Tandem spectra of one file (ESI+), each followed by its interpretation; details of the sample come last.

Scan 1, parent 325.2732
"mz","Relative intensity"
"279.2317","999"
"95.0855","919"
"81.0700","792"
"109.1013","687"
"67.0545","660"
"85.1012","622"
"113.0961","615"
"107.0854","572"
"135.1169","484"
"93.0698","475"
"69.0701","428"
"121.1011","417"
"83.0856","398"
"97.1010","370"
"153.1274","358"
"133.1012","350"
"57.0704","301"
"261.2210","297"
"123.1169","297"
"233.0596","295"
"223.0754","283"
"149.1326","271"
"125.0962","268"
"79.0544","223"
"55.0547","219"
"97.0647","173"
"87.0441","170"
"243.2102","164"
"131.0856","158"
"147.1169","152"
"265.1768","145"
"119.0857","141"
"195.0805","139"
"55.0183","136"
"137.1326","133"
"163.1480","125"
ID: Likely formula C20H36O3 ([M+H]+, ion C20H37O3+). RT 6.3 min.
Annotated peaks: 55.0183 C3H3O+ | 55.0547 C4H7+ | 57.0704 C4H9+ | 67.0545 C5H7+ | 69.0701 C5H9+ | 79.0544 C6H7+ | 81.0700 C6H9+ | 83.0856 C6H11+ | 85.1012 C6H13+ | 87.0441 C4H7O2+ | 93.0698 C7H9+ | 95.0855 C7H11+ | 97.0647 C6H9O+ | 97.1010 C7H13+ | 107.0854 C8H11+ | 109.1013 C8H13+ | 113.0961 C7H13O+ | 119.0857 C9H11+ | 121.1011 C9H13+ | 123.1169 C9H15+ | 125.0962 C8H13O+ | 131.0856 C10H11+ | 135.1169 C10H15+ | 137.1326 C10H17+ | 147.1169 C11H15+ | 149.1326 C11H17+ | 153.1274 C10H17O+ | 163.1480 C12H19+ | 243.2102 C18H27+ (loss of C2H10O3) | 261.2210 C18H29O+ (loss of C2H8O2) | 279.2317 C18H31O2+ (loss of C2H6O)

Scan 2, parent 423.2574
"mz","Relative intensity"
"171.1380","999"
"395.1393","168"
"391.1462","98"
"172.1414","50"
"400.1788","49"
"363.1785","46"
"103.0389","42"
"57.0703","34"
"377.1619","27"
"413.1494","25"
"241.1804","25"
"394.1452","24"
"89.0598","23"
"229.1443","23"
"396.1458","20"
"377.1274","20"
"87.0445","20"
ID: Ion formula probably C20H39O9+. RT 5.2 min.
Annotated peaks: 103.0389 C4H7O3+ | 171.1380 C10H19O2+
Ranked candidates for C20H38O9 [M+H]+: CCCCCCCC(=O)OCCOCCOCCOCCOCCOCC(=O)O (6%) | CCCCC(CC)C(=O)OCCOCCOCCOCCOCCOCC(=O)O (5%) | none of these (89%)

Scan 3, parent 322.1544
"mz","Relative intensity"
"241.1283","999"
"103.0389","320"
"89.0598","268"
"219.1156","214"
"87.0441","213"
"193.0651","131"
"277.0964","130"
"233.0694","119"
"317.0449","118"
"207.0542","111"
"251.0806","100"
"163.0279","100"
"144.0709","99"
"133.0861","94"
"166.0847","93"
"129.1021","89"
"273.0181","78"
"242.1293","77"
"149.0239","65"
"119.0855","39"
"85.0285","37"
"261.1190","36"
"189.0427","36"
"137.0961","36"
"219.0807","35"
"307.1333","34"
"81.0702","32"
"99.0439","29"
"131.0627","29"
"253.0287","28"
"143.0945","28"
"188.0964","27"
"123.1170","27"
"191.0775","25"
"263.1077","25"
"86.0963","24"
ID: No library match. No confident formula. Neutral losses: C2H7N to 277.0964. Fragments with one fitting formula: 129.1021 C6H13N2O+, 103.0389 C4H7O3+, 89.0598 C4H9O2+, 87.0441 C4H7O2+. Often a marker: 89.0598 (polyethylene glycol unit); isomers are possible. RT 2.6 min.

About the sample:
Species: Homo sapiens
Mass spectrometer: Q Exactive
Study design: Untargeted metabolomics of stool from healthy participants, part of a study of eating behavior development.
This injection: method: C18 RP-UHPLC, Q Exactive, positive mode; extract: ethanol-water (9:1); material: stool; clinical group: healthy
Data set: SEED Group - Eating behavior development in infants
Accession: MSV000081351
